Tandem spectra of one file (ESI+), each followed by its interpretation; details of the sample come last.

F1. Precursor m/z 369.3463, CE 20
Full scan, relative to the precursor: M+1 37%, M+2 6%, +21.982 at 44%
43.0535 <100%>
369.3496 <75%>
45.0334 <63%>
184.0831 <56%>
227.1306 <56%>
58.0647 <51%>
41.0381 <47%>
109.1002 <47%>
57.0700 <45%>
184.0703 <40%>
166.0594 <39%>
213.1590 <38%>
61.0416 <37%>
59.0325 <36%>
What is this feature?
Fragments with one fitting formula: 58.0647 C3H8N+, 57.0700 C4H9+, 45.0334 C2H5O+, 43.0535 C3H7+, 41.0381 C3H5+. tR 16.3 min.

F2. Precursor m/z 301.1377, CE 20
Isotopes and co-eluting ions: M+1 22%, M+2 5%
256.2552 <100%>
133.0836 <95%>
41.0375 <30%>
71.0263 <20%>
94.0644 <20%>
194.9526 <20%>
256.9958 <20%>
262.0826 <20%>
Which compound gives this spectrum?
Best ion formula, uncertain: C16H22NaO4+. A better scan would help confirm this. tR 16.2 min.

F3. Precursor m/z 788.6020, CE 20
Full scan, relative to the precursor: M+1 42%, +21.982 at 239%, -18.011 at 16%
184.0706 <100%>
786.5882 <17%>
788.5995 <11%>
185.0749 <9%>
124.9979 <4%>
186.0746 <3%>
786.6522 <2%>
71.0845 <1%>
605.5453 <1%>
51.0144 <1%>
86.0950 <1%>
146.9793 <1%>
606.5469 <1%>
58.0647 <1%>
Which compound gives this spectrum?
Best ion formula, uncertain: C44H85NO8P+. What was isolated is the M+2 isotope of that ion. tR 16.3 min.

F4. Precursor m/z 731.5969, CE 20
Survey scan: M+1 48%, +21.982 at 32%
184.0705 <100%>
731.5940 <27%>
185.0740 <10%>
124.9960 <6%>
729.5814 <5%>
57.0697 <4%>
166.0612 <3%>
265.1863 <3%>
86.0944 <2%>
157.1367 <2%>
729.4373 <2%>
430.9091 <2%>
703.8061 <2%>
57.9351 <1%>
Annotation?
Ion formula C41H84N2O6P+; adduct and structure open. Class: Sphingolipids. A better scan would help confirm this. tR 16.2 min.
Fragment ions: 124.9960 C4HN2O3+ | 184.0705 C5H15NO4P+ | 731.5940 C41H84N2O6P+ precursor

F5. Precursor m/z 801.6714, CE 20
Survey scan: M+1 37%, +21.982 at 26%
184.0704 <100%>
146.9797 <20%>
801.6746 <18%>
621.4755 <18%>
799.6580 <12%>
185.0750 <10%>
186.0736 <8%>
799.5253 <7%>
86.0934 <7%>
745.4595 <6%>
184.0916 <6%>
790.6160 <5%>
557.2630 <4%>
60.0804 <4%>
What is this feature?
A weak lead: SM 41:2;O2, C46H91N2O6P, [M+H]+. What was isolated is the M+2 isotope of that ion. tR 16.3 min.

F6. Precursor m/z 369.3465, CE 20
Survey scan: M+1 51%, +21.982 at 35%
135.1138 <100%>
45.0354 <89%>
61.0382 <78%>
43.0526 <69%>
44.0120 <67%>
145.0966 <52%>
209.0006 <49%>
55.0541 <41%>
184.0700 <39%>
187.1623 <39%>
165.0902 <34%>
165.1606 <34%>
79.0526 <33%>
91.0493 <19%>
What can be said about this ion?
Fragments with one fitting formula: 55.0541 C4H7+, 43.0526 C3H7+. tR 16.2 min.

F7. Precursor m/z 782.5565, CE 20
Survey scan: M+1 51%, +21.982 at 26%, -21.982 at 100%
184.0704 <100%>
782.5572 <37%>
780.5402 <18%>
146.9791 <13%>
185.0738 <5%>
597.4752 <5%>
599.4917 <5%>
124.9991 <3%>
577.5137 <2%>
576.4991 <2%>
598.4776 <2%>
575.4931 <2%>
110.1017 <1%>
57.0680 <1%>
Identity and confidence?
Best ion formula, uncertain: C44H81NO8P+. Class: Glycerophospholipids. tR 16.3 min.
Fragment ions: 184.0704 C5H15NO4P+ | 782.5572 C44H81NO8P+ precursor

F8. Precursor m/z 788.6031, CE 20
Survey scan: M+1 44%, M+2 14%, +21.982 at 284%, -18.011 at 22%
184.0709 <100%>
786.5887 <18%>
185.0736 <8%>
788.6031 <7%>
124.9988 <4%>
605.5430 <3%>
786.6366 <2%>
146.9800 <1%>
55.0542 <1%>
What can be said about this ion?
Best ion formula, uncertain: C44H85NO8P+. Class: Glycerophospholipids. What was isolated is the M+2 isotope of that ion. tR 16.3 min.

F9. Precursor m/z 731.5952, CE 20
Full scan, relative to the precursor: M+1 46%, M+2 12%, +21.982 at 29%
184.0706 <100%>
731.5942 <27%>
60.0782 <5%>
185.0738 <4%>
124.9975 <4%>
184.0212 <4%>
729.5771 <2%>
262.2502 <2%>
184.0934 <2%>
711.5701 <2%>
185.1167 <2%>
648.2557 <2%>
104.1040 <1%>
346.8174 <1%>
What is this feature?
Ion formula C41H84N2O6P+; adduct and structure open. Class: Sphingolipids. A better scan would help confirm this. tR 16.2 min.
Fragment ions: 184.0706 C5H15NO4P+ | 731.5942 C41H84N2O6P+ precursor

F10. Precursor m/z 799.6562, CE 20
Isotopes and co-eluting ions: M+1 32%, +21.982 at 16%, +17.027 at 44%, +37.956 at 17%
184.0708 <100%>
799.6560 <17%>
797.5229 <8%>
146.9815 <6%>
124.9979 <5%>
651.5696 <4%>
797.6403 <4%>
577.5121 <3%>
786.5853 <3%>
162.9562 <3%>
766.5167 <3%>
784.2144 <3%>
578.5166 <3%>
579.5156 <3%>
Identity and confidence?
Best ion formula, uncertain: C46H92N2O6P+. tR 16.2 min.
Fragment ions: 184.0708 C5H15NO4P+ | 799.6560 C46H92N2O6P+ precursor

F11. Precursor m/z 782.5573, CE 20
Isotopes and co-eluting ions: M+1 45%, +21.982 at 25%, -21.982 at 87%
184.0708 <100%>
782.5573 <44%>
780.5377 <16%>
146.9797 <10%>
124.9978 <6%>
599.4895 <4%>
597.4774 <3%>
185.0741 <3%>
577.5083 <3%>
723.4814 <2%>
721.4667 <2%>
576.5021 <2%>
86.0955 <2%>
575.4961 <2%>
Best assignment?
Best ion formula, uncertain: C44H81NO8P+. Class: Glycerophospholipids. tR 16.3 min.
Fragment ions: 124.9978 C2H6O4P+ | 184.0708 C5H15NO4P+ | 782.5573 C44H81NO8P+ precursor

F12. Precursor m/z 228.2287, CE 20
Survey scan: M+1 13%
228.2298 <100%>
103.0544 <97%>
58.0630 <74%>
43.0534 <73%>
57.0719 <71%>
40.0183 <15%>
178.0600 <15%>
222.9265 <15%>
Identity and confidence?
Ion formula C14H30NO+; adduct and structure open. A better scan would help confirm this. tR 16.3 min.

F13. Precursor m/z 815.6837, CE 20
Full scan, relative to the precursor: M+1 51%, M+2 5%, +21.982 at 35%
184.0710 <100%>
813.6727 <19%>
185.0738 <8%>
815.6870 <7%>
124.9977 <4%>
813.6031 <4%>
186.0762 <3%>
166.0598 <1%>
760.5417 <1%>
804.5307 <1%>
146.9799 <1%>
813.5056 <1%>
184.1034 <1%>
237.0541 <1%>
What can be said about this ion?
Probably SM 42:2;O2, C47H93N2O6P, as [M+H]+. What was isolated is the M+2 isotope of that ion. tR 16.2 min.

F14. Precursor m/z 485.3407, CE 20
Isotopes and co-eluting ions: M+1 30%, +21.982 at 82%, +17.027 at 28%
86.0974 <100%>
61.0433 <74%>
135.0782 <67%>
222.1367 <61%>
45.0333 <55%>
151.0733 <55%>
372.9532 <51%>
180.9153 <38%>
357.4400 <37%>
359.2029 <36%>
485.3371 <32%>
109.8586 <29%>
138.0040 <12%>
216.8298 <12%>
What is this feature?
Fragments with one fitting formula: 86.0974 C5H12N+, 45.0333 C2H5O+. tR 16.3 min.

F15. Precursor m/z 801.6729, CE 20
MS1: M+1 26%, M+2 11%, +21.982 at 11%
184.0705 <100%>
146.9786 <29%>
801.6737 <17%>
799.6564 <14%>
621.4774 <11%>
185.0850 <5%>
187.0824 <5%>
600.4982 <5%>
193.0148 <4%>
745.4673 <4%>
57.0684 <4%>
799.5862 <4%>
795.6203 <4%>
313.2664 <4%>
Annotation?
Likely formula C46H93N2O6P ([M+H]+, ion C46H94N2O6P+). tR 16.3 min.
Fragment ions: 57.0684 C4H9+ | 184.0705 C5H15NO4P+ | 187.0824 C4H16N2O4P+ | 801.6737 C46H94N2O6P+ precursor

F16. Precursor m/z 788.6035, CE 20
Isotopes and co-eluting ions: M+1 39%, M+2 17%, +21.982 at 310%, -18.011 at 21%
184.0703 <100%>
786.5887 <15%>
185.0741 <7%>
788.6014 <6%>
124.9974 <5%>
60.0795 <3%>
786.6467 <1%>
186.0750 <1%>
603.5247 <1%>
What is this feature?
Ion formula C44H85NO8P+; adduct and structure open. Class: Glycerophospholipids. What was isolated is the M+2 isotope of that ion. tR 16.3 min.

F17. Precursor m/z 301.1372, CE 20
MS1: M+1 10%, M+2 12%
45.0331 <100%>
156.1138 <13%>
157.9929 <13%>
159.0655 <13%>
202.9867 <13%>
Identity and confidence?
[M+Na]+ of C16H22O4; best candidate, uncertain: MEHP, CCCCC(CC)COC(=O)c1ccccc1C(=O)O. A better scan would help confirm this. tR 16.2 min.
Possible structures for C16H22O4 [M+Na]+ (probability): MEHP, CCCCC(CC)COC(=O)c1ccccc1C(=O)O 59% | Diisobutyl phthalate, CC(C)COC(=O)c1ccccc1C(=O)OCC(C)C 7% | not listed 34%
Fragment ions: 45.0331 C2H5O+ | 159.0655 C7H11O4+ (C9H11Na lost)

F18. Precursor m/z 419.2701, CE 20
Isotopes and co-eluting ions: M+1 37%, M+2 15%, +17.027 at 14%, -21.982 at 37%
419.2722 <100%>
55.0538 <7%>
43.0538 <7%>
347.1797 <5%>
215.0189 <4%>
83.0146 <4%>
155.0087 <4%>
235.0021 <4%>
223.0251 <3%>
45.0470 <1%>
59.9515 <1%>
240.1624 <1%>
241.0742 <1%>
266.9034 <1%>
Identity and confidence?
Fragments with one fitting formula: 55.0538 C4H7+, 43.0538 C3H7+. tR 16.3 min.

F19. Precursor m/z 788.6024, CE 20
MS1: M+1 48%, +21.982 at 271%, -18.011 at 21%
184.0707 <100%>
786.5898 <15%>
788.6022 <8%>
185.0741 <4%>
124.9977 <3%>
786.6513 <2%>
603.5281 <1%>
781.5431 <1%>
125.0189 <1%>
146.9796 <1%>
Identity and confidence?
Best ion formula, uncertain: C44H85NO8P+. What was isolated is the M+2 isotope of that ion. tR 16.2 min.

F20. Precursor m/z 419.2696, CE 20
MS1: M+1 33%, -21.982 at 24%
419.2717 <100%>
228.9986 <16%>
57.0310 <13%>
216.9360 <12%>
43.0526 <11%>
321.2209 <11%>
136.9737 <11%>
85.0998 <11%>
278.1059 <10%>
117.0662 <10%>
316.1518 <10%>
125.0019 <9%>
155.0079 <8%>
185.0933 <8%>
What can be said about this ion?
Fragments with one fitting formula: 85.0998 C6H13+, 43.0526 C3H7+. tR 16.3 min.

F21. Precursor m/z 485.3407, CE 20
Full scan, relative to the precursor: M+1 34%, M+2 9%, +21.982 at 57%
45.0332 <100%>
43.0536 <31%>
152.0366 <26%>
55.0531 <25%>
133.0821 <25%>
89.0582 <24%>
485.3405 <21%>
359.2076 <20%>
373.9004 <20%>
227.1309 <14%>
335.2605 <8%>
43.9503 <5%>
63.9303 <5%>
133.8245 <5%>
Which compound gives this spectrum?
Fragments with one fitting formula: 89.0582 C4H9O2+, 55.0531 C4H7+, 45.0332 C2H5O+, 43.0536 C3H7+. tR 16.2 min.

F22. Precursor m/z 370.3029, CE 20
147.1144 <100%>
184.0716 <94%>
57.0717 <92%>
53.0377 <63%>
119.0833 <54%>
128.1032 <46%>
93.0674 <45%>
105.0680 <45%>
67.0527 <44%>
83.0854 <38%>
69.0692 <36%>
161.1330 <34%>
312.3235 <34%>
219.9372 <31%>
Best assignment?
Fragments with one fitting formula: 83.0854 C6H11+, 69.0692 C5H9+. tR 16.3 min.

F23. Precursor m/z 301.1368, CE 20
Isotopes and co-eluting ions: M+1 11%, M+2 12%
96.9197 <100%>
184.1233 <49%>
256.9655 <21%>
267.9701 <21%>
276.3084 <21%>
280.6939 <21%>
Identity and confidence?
Best ion formula, uncertain: C16H22NaO4+. A better scan would help confirm this. tR 16.3 min.

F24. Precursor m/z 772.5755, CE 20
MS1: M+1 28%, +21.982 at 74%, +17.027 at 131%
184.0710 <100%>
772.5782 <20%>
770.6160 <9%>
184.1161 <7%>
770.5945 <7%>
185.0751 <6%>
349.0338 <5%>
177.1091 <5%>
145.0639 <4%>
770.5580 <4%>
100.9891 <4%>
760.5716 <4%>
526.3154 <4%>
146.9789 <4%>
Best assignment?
Likely formula C43H82NO8P ([M+H]+, ion C43H83NO8P+). Class: Glycerophospholipids. tR 16.2 min.
Fragment ions: 145.0639 C10H9O+ | 184.0710 C5H15NO4P+ | 772.5782 C43H83NO8P+ precursor

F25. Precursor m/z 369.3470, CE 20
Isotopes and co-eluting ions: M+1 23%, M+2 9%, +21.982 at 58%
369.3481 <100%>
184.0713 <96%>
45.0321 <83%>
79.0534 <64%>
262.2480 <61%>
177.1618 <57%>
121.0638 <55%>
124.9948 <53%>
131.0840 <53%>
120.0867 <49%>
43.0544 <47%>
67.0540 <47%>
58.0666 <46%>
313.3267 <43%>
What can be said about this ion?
Fragments with one fitting formula: 58.0666 C3H8N+, 45.0321 C2H5O+, 43.0544 C3H7+. tR 16.2 min.

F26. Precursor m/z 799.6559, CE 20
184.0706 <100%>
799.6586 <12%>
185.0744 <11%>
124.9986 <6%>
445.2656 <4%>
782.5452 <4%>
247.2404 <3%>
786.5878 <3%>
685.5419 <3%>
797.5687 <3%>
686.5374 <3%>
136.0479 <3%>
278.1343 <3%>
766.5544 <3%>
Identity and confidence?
Probably SM 41:2;O2, C46H91N2O6P, as [M+H]+. The spectrum may be mixed. tR 16.3 min.
Fragment ions: 184.0706 C5H15NO4P+ | 445.2656 C23H42O6P+ | 799.6586 C46H92N2O6P+ precursor

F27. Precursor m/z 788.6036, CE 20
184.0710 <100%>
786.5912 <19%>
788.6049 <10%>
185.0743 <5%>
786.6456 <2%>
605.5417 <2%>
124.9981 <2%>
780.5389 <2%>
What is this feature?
Ion formula C44H85NO8P+; adduct and structure open. Class: Glycerophospholipids. What was isolated is the M+2 isotope of that ion. The spectrum may be mixed. tR 16.2 min.

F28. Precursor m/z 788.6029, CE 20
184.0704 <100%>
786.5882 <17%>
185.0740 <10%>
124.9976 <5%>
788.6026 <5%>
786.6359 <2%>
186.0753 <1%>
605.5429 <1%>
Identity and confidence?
Ion formula C44H85NO8P+; adduct and structure open. Class: Glycerophospholipids. What was isolated is the M+2 isotope of that ion. The spectrum may be mixed. tR 16.3 min.

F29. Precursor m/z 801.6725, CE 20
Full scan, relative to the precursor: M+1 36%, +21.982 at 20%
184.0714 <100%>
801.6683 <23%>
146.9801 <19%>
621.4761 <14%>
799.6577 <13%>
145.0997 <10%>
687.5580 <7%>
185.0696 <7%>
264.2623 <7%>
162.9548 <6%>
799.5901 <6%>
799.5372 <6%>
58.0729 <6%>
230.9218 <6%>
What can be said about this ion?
A weak lead: SM 41:2;O2, C46H91N2O6P, [M+H]+. What was isolated is the M+2 isotope of that ion. tR 16.3 min.

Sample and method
Organism or sample type: Homo sapiens
MS platform: Bruker TIMS tof MS
Run details: extract: untreated raw urine; material: urine; chromatography: Reversed phase; Bruker Intensity Solo 1.8 C18-2 (2.1 × 100 mm 1.8 μm 90 Å); sample source: Urine; factor: Metabolite peak Area
Title: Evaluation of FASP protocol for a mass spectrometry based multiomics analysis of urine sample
